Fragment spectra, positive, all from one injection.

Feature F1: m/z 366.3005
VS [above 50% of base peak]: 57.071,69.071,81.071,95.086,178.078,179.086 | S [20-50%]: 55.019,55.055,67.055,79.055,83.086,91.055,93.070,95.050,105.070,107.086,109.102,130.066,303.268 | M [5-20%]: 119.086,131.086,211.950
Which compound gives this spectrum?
Fragment formulas: 95.086 C7H11+, 81.071 C6H9+, 69.071 C5H9+, 57.071 C4H9+. The ion is C22H40NO3+. Confidence 0.99. The spectrum may be mixed. Elutes at 11.5 min. Energy setting: 55.

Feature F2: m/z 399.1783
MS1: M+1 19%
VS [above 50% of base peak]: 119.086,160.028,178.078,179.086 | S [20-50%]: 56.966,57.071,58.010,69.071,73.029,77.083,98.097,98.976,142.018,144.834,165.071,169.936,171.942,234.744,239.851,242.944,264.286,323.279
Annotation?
[M+K]+ of C18H32O7, probably Tributyl citrate, CCCCOC(=O)CC(O)(CC(=O)OCCCC)C(=O)OCCCC. This ion alone may not settle the call. Confidence 0.71. Elutes at 11.4 min. Energy setting: 55.

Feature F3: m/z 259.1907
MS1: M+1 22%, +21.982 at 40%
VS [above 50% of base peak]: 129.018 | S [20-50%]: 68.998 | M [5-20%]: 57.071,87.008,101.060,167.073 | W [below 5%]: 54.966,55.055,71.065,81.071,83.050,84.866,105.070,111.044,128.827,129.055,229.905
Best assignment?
Fragments: 101.060 C5H9O2+, 87.008 C3H3O3+, 68.998 C3HO2+, 57.071 C4H9+. Likely formula C14H26O4 ([M+H]+, ion C14H27O4+). Elutes at 11.4 min. Energy setting: 55.

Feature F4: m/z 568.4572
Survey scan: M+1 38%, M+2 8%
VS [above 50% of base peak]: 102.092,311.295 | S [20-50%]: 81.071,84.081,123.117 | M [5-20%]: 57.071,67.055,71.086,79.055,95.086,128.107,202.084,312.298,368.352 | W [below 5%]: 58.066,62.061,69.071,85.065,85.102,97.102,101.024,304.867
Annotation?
Fragment formulas: 123.117 C9H15+, 102.092 C5H12NO+, 84.081 C5H10N+, 81.071 C6H9+. Likely formula C33H61NO6 ([M+H]+, ion C33H62NO6+). Confidence 0.75. Elutes at 11.4 min. Energy setting: 55.
Possible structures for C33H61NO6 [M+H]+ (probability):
0.13 CCCCCCCCCCCCCCCCCC(=O)OCCN1C(C)(C)CC(OC(=O)CCC(=O)O)CC1(C)C (in silico)
0.87 other

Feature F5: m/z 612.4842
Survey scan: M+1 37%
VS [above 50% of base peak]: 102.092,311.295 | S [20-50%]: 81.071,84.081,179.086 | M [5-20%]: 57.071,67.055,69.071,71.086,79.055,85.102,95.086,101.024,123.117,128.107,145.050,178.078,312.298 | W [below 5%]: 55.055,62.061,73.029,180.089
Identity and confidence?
Peaks explained: 179.086 C14H11+, 123.117 C9H15+, 102.092 C5H12NO+, 95.086 C7H11+, 84.081 C5H10N+, 81.071 C6H9+. Ion formula probably C35H66NO7+. Confidence 0.80. Elutes at 11.5 min. Energy setting: 55.

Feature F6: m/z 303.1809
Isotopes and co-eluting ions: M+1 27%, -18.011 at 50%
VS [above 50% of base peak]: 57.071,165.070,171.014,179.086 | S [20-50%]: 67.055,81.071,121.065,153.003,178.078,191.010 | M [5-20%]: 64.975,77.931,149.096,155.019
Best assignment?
Small ions: 81.071 C6H9+, 67.055 C5H7+. No formula scored well. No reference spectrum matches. Elutes at 11.4 min. Energy setting: 55.

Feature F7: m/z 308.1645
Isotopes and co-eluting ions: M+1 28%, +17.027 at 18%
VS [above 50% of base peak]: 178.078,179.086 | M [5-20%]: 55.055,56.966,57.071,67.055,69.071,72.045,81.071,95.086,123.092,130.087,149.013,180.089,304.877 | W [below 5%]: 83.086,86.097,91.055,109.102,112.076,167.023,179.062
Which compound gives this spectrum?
Fragments: 179.086 C14H11+, 130.087 C6H12NO2+. Likely formula C20H21NO2 ([M+H]+, ion C20H22NO2+). Confidence 0.87. Elutes at 11.5 min. Energy setting: 55.
Possible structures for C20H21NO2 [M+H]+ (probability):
0.05 9H-fluoren-9-ylmethyl 2-methylpyrrolidine-1-carboxylate, CC1CCCN1C(=O)OCC1c2ccccc2-c2ccccc21
0.05 9H-fluoren-9-ylmethyl piperidine-1-carboxylate, O=C(OCC1c2ccccc2-c2ccccc21)N1CCCCC1
0.90 other

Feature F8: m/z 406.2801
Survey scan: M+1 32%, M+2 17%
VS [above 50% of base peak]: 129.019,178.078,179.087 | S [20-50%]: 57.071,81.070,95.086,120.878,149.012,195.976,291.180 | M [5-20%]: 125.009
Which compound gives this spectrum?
Small ions: 129.019 C5H5O4+, 95.086 C7H11+, 81.070 C6H9+. No formula scored well. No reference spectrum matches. Elutes at 11.4 min. Energy setting: 55.

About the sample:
Species: Bacteroides thetaiotaomicron
Mass spectrometer: Thermo Q-Exactive HF
Treatment: 13C-labelled inulin tracer
Method: Fmoc-derivatization-LC-HRMS
Time: 24 h
Material: microbial cells
Strain: ATCC 29148
Study: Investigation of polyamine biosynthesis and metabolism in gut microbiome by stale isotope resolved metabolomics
